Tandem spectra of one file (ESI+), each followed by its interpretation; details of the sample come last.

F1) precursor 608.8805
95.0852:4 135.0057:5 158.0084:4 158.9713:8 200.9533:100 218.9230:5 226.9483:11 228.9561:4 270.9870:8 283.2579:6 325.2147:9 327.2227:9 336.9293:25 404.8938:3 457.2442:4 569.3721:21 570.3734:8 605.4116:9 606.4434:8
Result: Reads as inorganic or metal-containing ion. Eluted at 9.4 min.

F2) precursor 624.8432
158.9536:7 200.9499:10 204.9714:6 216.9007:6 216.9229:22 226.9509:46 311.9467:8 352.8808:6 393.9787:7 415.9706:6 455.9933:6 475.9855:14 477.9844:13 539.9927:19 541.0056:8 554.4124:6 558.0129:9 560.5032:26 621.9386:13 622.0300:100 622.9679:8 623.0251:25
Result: Reads as inorganic or metal-containing ion. This scan alone may not settle the call. Eluted at 9.4 min.

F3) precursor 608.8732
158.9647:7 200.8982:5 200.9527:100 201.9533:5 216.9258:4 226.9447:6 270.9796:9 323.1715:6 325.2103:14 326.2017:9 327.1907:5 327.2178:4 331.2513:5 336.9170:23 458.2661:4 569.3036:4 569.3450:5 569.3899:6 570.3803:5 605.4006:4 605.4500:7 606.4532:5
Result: Reads as inorganic or metal-containing ion. This scan alone may not settle the call. Eluted at 9.4 min.

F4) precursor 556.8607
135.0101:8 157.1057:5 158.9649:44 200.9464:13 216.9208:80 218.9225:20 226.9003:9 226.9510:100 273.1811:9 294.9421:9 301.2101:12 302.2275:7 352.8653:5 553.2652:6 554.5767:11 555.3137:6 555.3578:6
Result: Reads as inorganic or metal-containing ion. Eluted at 9.6 min.

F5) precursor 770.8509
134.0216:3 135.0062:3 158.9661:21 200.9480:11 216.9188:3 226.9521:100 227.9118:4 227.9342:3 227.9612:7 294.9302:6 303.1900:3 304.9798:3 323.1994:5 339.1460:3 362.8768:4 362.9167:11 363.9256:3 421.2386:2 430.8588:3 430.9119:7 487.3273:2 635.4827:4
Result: Likely salt cluster ion: C11H7O18F6Na10+. This scan alone may not settle the call. Eluted at 9.7 min.

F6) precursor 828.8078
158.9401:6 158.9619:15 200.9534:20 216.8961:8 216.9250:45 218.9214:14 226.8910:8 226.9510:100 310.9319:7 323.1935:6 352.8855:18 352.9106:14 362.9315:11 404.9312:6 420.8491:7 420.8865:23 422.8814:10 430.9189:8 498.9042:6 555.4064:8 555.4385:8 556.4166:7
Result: Likely salt cluster ion: C11H11O22ClNa13+. This scan alone may not settle the call. Eluted at 9.7 min.

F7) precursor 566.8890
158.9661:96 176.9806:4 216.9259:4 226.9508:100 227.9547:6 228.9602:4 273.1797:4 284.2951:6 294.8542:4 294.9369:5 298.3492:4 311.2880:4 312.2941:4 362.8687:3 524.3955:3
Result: Reads as inorganic or metal-containing ion. Eluted at 9.7 min.

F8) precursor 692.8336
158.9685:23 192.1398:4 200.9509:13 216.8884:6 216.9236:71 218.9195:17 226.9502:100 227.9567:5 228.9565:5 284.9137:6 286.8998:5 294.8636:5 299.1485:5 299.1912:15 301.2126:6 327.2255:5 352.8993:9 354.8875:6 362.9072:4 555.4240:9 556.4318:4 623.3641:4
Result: Reads as inorganic or metal-containing ion. Eluted at 9.7 min.

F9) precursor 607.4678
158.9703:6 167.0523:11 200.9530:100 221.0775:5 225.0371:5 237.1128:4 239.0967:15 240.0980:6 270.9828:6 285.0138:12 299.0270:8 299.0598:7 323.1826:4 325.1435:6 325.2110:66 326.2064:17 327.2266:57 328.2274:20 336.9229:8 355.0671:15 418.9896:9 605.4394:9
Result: Tentative composition C38H64NaO4+. This scan alone may not settle the call. Much of the strong signal is not assigned to this ion. Eluted at 9.8 min.

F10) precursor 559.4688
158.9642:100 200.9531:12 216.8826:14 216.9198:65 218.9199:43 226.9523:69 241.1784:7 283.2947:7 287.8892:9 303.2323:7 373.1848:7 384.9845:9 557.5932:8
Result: Tentative composition C36H63O4+. This scan alone may not settle the call. Eluted at 9.8 min.

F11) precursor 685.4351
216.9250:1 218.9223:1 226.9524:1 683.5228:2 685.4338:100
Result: Composition C42H63NaO4P+; not identified further. This ion alone may not settle the call. Eluted at 9.8 min.

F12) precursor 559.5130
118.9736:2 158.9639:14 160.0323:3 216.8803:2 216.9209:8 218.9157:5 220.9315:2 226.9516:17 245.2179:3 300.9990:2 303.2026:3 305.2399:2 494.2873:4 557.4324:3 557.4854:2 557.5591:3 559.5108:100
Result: Reads as inorganic or metal-containing ion. Eluted at 9.8 min.

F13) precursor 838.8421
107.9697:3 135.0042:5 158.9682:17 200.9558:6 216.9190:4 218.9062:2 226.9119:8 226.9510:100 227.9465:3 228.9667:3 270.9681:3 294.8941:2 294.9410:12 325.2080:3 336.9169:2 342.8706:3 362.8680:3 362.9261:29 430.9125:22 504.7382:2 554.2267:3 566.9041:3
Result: Likely salt cluster ion: C12H8O20F6Na11+. Eluted at 10.0 min.

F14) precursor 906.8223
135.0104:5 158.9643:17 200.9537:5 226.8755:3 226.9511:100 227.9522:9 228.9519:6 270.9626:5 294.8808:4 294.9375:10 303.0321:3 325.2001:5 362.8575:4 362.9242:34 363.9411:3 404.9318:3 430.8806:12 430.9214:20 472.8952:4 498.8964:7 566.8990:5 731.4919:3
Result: Likely salt cluster ion: C13H13O26Na14+. Eluted at 10.0 min.

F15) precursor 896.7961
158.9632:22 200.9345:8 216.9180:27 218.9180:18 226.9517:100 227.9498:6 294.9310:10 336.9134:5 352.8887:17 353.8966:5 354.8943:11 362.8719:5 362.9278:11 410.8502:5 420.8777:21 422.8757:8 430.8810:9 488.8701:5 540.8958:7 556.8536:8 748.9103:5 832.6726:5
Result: Likely salt cluster ion: C12H12O24ClNa14+. This scan alone may not settle the call. Eluted at 10.1 min.

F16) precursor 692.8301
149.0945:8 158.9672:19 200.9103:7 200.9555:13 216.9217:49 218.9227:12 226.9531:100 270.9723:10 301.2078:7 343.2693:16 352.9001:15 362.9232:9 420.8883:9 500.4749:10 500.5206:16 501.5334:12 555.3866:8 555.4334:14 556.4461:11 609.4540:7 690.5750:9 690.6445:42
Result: Reads as inorganic or metal-containing ion. This scan alone may not settle the call. Eluted at 10.3 min.

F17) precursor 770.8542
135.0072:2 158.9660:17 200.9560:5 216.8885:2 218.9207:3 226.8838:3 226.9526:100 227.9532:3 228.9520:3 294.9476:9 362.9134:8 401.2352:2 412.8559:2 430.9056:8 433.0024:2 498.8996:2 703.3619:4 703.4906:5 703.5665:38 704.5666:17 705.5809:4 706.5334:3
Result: Likely salt cluster ion: C11H7O18F6Na10+. This scan alone may not settle the call. Eluted at 10.3 min.

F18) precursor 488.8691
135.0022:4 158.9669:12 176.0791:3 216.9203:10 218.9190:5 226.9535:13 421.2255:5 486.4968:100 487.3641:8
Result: Reads as inorganic or metal-containing ion. Eluted at 10.3 min.

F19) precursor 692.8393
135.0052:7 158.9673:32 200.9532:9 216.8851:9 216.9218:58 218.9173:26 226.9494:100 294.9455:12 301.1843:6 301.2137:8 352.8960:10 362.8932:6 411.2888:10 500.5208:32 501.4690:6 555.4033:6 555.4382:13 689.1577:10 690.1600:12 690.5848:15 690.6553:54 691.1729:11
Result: Reads as inorganic or metal-containing ion. This scan alone may not settle the call. Eluted at 10.3 min.

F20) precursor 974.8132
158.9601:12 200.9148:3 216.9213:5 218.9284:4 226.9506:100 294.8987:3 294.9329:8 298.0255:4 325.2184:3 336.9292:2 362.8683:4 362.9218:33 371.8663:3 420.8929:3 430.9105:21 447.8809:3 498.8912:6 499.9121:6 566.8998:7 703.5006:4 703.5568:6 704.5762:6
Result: Likely salt cluster ion: C14H10O24F6Na13+. Eluted at 10.4 min.

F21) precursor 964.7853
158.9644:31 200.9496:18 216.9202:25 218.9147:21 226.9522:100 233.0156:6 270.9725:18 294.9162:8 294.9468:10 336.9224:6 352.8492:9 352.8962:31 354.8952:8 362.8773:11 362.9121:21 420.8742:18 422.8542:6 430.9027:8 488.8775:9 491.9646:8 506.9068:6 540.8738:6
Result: Likely salt cluster ion: C13H13O26ClNa15+. This scan alone may not settle the call. Eluted at 10.4 min.

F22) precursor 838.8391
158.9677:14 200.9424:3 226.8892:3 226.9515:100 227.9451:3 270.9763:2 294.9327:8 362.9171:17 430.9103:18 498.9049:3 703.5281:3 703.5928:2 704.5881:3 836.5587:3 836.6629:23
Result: Likely salt cluster ion: C12H12O24Na13+. This scan alone may not settle the call. Eluted at 10.4 min.

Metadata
Source given for the study: animalia
Acquired on: maXis
Preparation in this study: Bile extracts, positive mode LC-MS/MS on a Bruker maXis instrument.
Method: positive mode LC-MS/MS, maXis
Material: bile
Title: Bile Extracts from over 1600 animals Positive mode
Tags: Bile Acids, Animals, Bile Salts
